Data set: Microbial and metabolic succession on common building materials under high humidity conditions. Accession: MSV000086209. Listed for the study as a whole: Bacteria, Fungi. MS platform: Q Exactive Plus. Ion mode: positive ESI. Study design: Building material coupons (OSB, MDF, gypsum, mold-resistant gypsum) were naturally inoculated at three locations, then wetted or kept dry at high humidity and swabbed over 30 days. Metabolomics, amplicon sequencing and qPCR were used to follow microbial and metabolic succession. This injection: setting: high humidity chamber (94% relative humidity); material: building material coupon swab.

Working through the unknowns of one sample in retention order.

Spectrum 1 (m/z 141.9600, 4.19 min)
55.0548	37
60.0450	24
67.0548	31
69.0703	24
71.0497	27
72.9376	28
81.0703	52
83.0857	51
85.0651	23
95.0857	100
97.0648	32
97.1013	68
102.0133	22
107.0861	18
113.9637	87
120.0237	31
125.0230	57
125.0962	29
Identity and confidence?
Unknown.

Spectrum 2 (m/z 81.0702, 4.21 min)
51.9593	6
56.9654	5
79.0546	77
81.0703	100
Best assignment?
Composition C6H9+; not identified further. This scan alone may not settle the call.

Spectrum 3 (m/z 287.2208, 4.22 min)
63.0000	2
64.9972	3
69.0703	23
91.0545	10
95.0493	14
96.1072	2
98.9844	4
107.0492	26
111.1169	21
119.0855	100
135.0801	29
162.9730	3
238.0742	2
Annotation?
Likely 2,2,4-Trimethyl-1,3-pentadienol diisobutyrate, CC(C)C(=O)OCC(C)(C)C(OC(=O)C(C)C)C(C)C (C16H30O4, [M+H]+).
Fragment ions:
  m/z 135.0801 C9H11O+
  m/z 119.0855 C9H11+
  m/z 111.1169 C8H15+
  m/z 107.0492 C7H7O+
  m/z 95.0493 C6H7O+
  m/z 91.0545 C7H7+
  m/z 69.0703 C5H9+
Possible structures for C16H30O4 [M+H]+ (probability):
  2,2,4-Trimethyl-1,3-pentadienol diisobutyrate, CC(C)C(=O)OCC(C)(C)C(OC(=O)C(C)C)C(C)C: 81%
  not listed: 19%

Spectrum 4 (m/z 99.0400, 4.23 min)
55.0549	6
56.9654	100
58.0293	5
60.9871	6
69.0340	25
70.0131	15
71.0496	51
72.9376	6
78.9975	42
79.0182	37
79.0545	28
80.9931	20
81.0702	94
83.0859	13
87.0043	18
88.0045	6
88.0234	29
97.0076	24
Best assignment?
No annotation.

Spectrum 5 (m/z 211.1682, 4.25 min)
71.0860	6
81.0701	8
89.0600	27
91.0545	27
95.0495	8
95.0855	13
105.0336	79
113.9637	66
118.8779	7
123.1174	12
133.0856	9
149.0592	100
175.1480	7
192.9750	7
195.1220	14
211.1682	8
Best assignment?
C13H23O2+; most likely C13H22O2 as [M+H]+. No structure assigned. Some main peaks are unassigned, so the spectrum may be mixed.

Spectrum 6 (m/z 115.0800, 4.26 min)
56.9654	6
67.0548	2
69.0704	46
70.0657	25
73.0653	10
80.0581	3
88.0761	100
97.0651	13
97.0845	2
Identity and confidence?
No annotation.

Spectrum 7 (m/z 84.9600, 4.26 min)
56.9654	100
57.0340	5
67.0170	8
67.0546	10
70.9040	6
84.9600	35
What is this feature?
Losses from the precursor: CO to 56.9654.

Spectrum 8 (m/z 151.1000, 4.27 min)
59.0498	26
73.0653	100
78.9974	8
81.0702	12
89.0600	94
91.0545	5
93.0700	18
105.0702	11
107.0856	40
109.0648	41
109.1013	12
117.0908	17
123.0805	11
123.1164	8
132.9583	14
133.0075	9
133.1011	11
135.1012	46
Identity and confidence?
By mass alone: 109.1013 C8H13+, 107.0856 C8H11+, 105.0702 C8H9+, 93.0700 C7H9+, 81.0702 C6H9+.

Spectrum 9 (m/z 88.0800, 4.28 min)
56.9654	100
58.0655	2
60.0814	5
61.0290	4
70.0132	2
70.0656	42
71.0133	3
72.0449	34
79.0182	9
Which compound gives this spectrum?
Not annotated.

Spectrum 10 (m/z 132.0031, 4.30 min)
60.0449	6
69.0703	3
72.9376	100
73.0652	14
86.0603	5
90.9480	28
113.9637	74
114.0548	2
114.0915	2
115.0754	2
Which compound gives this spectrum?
Not annotated.

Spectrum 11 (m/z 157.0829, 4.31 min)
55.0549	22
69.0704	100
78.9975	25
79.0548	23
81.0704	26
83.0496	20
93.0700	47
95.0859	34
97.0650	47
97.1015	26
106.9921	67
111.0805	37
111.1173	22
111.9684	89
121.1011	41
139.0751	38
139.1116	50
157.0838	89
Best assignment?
Best ion formula, uncertain: C6H14NaO3+. This ion alone may not settle the call.

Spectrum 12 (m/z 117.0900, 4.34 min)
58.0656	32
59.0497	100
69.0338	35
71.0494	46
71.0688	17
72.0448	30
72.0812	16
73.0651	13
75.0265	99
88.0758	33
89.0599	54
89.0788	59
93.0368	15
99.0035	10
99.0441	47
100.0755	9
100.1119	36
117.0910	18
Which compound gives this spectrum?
Best ion formula, uncertain: C6H13O2+. Some main peaks are unassigned, so the spectrum may be mixed.

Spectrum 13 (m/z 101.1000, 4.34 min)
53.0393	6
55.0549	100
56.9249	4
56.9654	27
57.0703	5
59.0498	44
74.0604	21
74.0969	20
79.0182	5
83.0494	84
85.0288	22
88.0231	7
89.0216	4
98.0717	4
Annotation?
No annotation.

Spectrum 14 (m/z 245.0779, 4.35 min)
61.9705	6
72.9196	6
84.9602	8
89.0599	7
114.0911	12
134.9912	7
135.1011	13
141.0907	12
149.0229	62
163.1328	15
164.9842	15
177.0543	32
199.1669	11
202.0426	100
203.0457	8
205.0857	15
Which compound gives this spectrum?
Best ion formula, uncertain: C12H14NaO4+. Some main peaks are unassigned, so the spectrum may be mixed.

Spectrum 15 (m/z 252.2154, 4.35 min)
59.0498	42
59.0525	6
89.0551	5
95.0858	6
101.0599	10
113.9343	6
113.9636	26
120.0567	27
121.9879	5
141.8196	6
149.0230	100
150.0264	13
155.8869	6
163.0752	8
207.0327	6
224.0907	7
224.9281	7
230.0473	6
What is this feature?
No confident match or formula.

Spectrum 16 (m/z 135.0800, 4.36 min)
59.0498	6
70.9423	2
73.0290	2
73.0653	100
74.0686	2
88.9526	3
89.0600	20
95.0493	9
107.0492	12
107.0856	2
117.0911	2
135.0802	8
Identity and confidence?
Composition C9H11O+; not identified further.

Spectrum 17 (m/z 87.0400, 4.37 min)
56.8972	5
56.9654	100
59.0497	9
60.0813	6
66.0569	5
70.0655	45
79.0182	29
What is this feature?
No annotation.

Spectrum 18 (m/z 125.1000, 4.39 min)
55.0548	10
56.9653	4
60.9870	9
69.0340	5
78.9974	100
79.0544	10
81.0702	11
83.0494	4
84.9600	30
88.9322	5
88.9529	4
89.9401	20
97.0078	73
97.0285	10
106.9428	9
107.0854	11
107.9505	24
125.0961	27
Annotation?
Unknown.

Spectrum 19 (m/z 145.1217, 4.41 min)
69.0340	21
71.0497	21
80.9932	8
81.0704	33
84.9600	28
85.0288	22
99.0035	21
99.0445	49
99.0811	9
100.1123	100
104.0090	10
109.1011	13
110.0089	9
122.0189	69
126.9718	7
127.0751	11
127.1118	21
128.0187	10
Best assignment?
C8H17O2+; most likely C8H16O2 as [M+H]+. No structure assigned. Some main peaks are unassigned, so the spectrum may be mixed.

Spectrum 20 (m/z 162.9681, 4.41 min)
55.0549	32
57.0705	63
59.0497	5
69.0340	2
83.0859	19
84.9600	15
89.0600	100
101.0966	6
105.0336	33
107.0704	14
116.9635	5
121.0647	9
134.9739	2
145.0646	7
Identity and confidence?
Not annotated.

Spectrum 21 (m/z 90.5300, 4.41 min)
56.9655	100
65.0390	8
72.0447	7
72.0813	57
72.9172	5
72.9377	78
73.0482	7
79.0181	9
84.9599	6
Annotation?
No confident match or formula.

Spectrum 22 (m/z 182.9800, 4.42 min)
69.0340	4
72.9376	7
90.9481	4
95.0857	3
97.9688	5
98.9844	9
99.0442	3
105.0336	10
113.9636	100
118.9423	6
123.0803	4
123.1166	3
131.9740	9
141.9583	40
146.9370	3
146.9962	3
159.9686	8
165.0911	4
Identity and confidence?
Reads as inorganic or metal-containing ion.

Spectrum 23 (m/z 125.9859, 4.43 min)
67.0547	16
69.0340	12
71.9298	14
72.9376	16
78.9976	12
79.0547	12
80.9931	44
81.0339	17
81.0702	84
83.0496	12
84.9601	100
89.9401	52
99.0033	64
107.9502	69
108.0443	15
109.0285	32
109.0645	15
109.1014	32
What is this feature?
No confident match or formula.

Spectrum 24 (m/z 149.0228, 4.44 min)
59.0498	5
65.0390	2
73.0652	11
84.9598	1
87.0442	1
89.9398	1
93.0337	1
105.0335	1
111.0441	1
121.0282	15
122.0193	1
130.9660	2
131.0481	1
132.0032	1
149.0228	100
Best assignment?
Composition C8H5O3+; not identified further. This scan alone may not settle the call.

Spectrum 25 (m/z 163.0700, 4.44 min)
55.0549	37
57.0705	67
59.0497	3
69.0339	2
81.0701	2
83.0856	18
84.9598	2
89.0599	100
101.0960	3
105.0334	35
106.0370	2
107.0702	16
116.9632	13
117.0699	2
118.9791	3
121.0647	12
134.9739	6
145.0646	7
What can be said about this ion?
Ranked ion formulas (unconfirmed): C5H11N2O4+ (54% of fragment height). By mass alone: 107.0702 C4H11O3+, 89.0599 C4H9O2+. Commonly read as 89.0599 (polyethylene glycol unit), though other structures fit.
